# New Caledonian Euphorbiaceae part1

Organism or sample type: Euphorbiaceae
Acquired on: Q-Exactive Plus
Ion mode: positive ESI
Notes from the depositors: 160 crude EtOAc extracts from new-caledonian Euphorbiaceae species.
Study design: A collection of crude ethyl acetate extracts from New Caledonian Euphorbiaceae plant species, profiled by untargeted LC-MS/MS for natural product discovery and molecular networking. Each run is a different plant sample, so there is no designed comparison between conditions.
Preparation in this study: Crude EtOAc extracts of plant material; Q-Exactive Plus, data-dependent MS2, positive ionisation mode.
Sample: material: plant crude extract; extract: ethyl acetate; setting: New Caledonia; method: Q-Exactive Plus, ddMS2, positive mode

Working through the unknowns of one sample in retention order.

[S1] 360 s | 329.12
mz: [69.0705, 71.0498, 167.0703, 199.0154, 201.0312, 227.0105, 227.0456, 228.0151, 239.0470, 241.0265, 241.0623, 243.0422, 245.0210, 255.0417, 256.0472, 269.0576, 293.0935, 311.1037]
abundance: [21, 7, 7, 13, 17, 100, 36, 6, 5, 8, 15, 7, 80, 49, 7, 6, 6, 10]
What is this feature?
By mass alone: 71.0498 C4H7O+, 69.0705 C5H9+. No formula scored well. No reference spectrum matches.

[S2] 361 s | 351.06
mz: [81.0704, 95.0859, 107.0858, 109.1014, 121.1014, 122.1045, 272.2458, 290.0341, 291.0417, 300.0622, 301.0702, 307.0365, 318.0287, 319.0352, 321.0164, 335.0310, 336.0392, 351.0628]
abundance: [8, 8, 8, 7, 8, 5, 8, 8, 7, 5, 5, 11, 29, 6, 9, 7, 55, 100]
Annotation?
By mass alone: 109.1014 C8H13+, 107.0858 C8H11+, 95.0859 C7H11+, 81.0704 C6H9+. No formula scored well. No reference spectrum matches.

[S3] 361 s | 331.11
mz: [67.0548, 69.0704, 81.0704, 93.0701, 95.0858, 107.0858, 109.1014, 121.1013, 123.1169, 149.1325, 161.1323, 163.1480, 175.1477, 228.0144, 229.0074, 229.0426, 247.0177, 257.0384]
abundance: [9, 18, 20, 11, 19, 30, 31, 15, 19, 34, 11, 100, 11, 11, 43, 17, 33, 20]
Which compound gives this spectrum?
By mass alone: 161.1323 C12H17+, 149.1325 C11H17+, 109.1014 C8H13+, 107.0858 C8H11+, 95.0858 C7H11+, 93.0701 C7H9+, 81.0704 C6H9+, 69.0704 C5H9+, 67.0548 C5H7+. No formula scored well. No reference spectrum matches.

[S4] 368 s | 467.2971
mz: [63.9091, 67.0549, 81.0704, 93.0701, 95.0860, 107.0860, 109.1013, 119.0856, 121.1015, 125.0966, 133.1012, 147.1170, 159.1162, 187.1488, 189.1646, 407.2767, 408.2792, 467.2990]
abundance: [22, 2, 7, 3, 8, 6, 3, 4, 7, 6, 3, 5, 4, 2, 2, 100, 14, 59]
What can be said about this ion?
By mass alone: 125.0966 C8H13O+, 107.0860 C8H11+, 95.0860 C7H11+, 81.0704 C6H9+. No formula scored well. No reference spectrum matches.

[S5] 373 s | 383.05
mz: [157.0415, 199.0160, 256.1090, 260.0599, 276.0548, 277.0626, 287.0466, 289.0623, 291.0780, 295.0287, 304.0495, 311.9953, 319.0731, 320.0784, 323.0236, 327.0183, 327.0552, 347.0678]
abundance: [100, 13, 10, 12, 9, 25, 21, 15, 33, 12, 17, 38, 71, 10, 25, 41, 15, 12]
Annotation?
Likely calcium adduct ion: CaC18H17NO4S+. (p = 0.64)

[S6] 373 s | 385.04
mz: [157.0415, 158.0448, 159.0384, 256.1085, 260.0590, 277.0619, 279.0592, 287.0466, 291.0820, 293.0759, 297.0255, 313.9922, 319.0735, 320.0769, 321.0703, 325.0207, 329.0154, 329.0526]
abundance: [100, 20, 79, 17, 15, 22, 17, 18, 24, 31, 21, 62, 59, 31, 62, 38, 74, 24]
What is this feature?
No formula scored well. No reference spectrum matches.

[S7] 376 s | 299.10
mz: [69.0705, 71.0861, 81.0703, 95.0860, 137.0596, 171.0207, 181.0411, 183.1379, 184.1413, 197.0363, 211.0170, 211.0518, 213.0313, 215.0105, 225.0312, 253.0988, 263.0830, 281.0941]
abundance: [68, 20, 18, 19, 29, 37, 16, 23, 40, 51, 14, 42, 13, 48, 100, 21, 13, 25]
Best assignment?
By mass alone: 95.0860 C7H11+, 81.0703 C6H9+, 71.0861 C5H11+, 69.0705 C5H9+. No formula scored well. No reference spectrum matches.

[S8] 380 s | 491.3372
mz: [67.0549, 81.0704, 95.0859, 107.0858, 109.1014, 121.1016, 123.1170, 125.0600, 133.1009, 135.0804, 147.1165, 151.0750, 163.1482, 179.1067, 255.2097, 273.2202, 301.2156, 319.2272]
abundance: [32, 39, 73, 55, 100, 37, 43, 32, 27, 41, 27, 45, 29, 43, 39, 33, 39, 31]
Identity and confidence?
By mass alone: 163.1482 C12H19+, 147.1165 C11H15+, 125.0600 C7H9O2+, 109.1014 C8H13+, 107.0858 C8H11+, 95.0859 C7H11+, 81.0704 C6H9+, 67.0549 C5H7+. No formula scored well. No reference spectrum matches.
